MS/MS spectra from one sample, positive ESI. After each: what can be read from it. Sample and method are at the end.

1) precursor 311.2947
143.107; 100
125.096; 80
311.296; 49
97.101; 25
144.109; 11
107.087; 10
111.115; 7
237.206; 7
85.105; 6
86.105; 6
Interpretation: C20H39O2+; most likely C20H38O2 as [M+H]+. No structure assigned. A better scan would help confirm this. RT = 7.6 min.
Assigned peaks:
- 311.296 C20H39O2+ precursor
- 143.107 C8H15O2+ (loss of C12H24)
- 125.096 C8H13O+ (loss of C12H26O)
- 97.101 C7H13+

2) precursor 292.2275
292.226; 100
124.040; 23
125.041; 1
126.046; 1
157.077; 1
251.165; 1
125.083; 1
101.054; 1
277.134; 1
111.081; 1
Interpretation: Tentative composition C18H30NO2+. RT = 7.6 min.
Assigned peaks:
- 292.226 C18H30NO2+ precursor
- 124.040 C6H6NO2+ (loss of C12H24)

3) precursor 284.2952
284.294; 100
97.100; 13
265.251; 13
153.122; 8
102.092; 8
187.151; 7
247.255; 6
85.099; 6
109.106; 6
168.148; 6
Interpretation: Tentative composition C18H38NO+. RT = 7.6 min

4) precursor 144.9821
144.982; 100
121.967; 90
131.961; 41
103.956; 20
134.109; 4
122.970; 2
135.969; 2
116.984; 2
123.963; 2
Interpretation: Likely inorganic or metal-containing ion. RT = 7.6 min

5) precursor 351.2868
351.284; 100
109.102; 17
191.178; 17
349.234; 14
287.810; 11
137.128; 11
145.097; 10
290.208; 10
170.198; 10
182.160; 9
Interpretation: Fragments with one fitting formula: 109.102 C8H13+. Formula: undetermined. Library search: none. RT = 7.6 min

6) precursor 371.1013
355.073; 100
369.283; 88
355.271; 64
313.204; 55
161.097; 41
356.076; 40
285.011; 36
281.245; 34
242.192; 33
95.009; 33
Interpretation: Likely siloxane background ion. A better scan would help confirm this. RT = 7.5 min

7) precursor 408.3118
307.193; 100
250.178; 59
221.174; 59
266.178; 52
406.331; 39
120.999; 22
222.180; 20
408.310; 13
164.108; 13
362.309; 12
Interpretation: Tentative composition C24H42NO4+. A better scan would help confirm this. RT = 7.5 min

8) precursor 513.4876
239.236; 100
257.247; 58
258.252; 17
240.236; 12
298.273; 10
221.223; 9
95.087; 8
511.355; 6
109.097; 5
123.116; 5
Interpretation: Composition C32H65O4+; not identified further. A better scan would help confirm this. RT = 7.6 min.
Assigned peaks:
- 257.247 C16H33O2+
- 239.236 C16H31O+
- 123.116 C9H15+

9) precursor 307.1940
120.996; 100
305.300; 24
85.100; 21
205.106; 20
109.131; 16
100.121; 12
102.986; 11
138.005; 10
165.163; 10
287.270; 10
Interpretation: Tentative composition C15H31O4S+. RT = 7.6 min

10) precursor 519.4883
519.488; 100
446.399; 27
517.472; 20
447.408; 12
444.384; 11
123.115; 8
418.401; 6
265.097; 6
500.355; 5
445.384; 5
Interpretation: Tentative composition C33H63N2O2+. A better scan would help confirm this. RT = 7.7 min

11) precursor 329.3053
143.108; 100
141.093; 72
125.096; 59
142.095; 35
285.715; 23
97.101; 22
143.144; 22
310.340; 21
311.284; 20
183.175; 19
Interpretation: Tentative composition C20H41O3+. Much of the strong signal is not assigned to this ion. RT = 7.7 min

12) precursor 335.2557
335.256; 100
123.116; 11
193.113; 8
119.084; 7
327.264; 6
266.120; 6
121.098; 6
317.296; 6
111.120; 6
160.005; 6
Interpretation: Tentative composition C19H36NaO3+. This ion alone may not settle the call. RT = 7.6 min

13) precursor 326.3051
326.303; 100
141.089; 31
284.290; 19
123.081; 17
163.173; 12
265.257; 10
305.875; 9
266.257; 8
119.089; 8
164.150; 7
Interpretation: Composition C20H40NO2+; not identified further. RT = 7.6 min

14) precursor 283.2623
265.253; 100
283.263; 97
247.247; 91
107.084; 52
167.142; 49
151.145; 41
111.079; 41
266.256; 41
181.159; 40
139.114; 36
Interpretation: Composition C18H35O2+; not identified further. Much of the strong signal is not assigned to this ion. RT = 7.6 min

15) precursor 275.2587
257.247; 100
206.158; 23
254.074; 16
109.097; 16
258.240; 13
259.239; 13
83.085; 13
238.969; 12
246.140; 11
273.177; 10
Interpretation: Tentative composition C16H35O3+. This ion alone may not settle the call. RT = 7.5 min

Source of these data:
Sample origin: Homo sapiens
Acquired on: maXis
Clinical group: severe dental caries
Material: saliva
Dentition stage: Mixed
Extract: methanol-water (4:1)
Method: C18 reverse phase, ESI positive, maXis
Title: Children Saliva
MassIVE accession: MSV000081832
